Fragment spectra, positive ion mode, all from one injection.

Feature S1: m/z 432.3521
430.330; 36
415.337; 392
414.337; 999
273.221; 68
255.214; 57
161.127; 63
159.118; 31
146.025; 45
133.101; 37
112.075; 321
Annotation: [M+H]+ of C27H45NO3; a weak lead is CC1CNC2C(C)C3C(CC4C5CCC6CC(O)CCC6(C)C5CCC43C)OC2(O)C1 or something close to it. RT 288 s.
Structure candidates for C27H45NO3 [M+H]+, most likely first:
  CC1CNC2C(C)C3C(CC4C5CCC6CC(O)CCC6(C)C5CCC43C)OC2(O)C1, p=35%
  CC1CNC2(CC1O)OC1CC3C4CCC5CC(O)CCC5(C)C4CCC3(C)C1C2C, p=6%
  Peimine, CC1CCC2N(C1)CC1C3CC4C(CC(O)C5CC(O)CCC54C)C3CCC1C2(C)O, p=3%
  none of these, p=56%
Assigned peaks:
  414.337 = C27H44NO2+ (H2O lost)
  273.221 = C19H29O+
  255.214 = C19H27+
  112.075 = C6H10NO+

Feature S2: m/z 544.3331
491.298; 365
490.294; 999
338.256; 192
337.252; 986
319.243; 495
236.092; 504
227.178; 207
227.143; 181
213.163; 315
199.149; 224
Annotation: Likely formula C31H45NO7 ([M+H]+, ion C31H46NO7+). Class: Steroids and steroid derivatives. This scan alone may not settle the call. RT 306 s.
Structure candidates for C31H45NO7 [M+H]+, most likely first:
  CC(CCC(=O)Nc1ccc(O)c(C(=O)O)c1)C1CCC2C3C(O)CC4CC(O)CCC4(C)C3CC(O)C12C (in silico), p=15%
  none of these, p=85%
Assigned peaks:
  490.294 = C31H40NO4+ (3 H2O lost)
  337.252 = C24H33O+
  319.243 = C24H31+
  236.092 = C12H14NO4+
  227.178 = C17H23+
  227.143 = C16H19O+
  213.163 = C16H21+
  199.149 = C15H19+

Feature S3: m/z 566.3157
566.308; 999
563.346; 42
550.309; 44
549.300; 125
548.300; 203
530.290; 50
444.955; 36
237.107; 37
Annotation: Likely formula C31H45NO7 ([M+Na]+, ion C31H45NNaO7+). RT 308 s.
Structure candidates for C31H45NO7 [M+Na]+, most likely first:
  CC(CCC(=O)Nc1ccc(O)c(C(=O)O)c1)C1CCC2C3C(O)CC4CC(O)CCC4(C)C3CC(O)C12C (in silico), p=12%
  CC(CCC(=O)Nc1ccc(C(=O)O)c(O)c1)C1CCC2C3C(O)CC4CC(O)CCC4(C)C3CC(O)C12C (in silico), p=4%
  none of these, p=84%
Assigned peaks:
  566.308 = C31H45NNaO7+ (precursor)
  548.300 = C31H43NNaO6+ (H2O lost)

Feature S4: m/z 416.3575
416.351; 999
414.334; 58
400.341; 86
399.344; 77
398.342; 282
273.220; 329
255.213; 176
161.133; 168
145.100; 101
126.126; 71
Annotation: Likely Tomatidine, CC1CCC2(NC1)OC1CC3C4CCC5CC(O)CCC5(C)C4CCC3(C)C1C2C (C27H45NO2, [M+H]+). Class: Steroids and steroid derivatives. RT 318 s.
Structure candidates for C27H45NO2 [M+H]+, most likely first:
  Tomatidine, CC1CCC2(NC1)OC1CC3C4CCC5CC(O)CCC5(C)C4CCC3(C)C1C2C, p=88%
  none of these, p=12%
Assigned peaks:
  416.351 = C27H46NO2+ (precursor)
  398.342 = C27H44NO+ (H2O lost)
  273.220 = C19H29O+
  255.213 = C19H27+
  161.133 = C12H17+
  145.100 = C11H13+
  126.126 = C8H16N+

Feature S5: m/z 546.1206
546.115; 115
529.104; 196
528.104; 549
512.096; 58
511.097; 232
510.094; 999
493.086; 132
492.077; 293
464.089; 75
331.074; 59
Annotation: Likely formula C27H19N3O10 ([M+H]+, ion C27H20N3O10+). RT 328 s.
Structure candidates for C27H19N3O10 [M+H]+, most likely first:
  O=C(O)c1cc(N=C2C=C(Nc3ccc(O)c(C(=O)O)c3)C(=Nc3ccc(O)c(C(=O)O)c3)C=C2O)ccc1O, p=16%
  none of these, p=84%
Assigned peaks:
  546.115 = C27H20N3O10+ (precursor)
  528.104 = C27H18N3O9+ (H2O lost)
  510.094 = C27H16N3O8+ (2 H2O lost)
  493.086 = C24H17N2O10+ (C3H3N lost)
  492.077 = C27H14N3O7+ (3 H2O lost)
  464.089 = C26H14N3O6+ (CH6O4 lost)

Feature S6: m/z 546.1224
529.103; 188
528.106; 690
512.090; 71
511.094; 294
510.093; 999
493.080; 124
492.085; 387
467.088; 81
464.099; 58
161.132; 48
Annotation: Likely formula C27H19N3O10 ([M+H]+, ion C27H20N3O10+). RT 329 s.
Structure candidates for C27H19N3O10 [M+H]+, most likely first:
  O=C(O)c1cc(N=C2C=C(Nc3ccc(O)c(C(=O)O)c3)C(=Nc3ccc(O)c(C(=O)O)c3)C=C2O)ccc1O, p=16%
  none of these, p=84%
Assigned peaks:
  528.106 = C27H18N3O9+ (H2O lost)
  510.093 = C27H16N3O8+ (2 H2O lost)
  492.085 = C27H14N3O7+ (3 H2O lost)
  467.088 = C26H15N2O7+ (CH5NO3 lost)
  464.099 = C24H18NO9+ (C3H2N2O lost)

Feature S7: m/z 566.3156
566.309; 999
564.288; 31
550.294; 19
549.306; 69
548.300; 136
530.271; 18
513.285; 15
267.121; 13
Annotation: Likely formula C31H45NO7 ([M+Na]+, ion C31H45NNaO7+). This scan alone may not settle the call. RT 342 s.
Structure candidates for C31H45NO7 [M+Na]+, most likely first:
  CC(CCC(=O)Nc1ccc(O)c(C(=O)O)c1)C1CCC2C3C(O)CC4CC(O)CCC4(C)C3CC(O)C12C (in silico), p=12%
  none of these, p=88%
Assigned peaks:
  566.309 = C31H45NNaO7+ (precursor)
  548.300 = C31H43NNaO6+ (H2O lost)

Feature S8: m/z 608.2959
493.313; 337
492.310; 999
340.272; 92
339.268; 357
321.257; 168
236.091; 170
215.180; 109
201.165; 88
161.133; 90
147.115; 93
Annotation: Likely formula C31H45NO9S ([M+H]+, ion C31H46NO9S+). RT 344 s.
Structure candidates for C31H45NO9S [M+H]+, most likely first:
  CC(CCC(=O)Nc1ccc(O)c(C(=O)O)c1)C1CCC2C3CCC4CC(OS(=O)(=O)O)CCC4(C)C3CC(O)C12C (in silico), p=22%
  none of these, p=78%
Assigned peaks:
  492.310 = C28H46NO4S+
  321.257 = C24H33+
  236.091 = C12H14NO4+
  201.165 = C15H21+
  161.133 = C12H17+
  147.115 = C11H15+

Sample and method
Organism: Homo sapiens
MS platform: maXis
Study design: Stool and serum metabolomes of patients with inflammatory bowel disease (Crohn's disease, ulcerative colitis) and healthy controls were profiled by untargeted LC-MS/MS. The design compares disease groups and sample types to find molecular signatures of Crohn's disease location and severity.
Preparation in this study: Stool extracted overnight at 4 C in 70% methanol with sulfamethoxazole standard, diluted 1:4; Kinetex C18 UPLC, Bruker maxis qTOF, positive mode, data-dependent MS2.
Material: feces
Clinical group: inflammatory bowel disease
Title: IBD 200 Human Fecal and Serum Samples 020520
Keywords: human, fecal, IBD
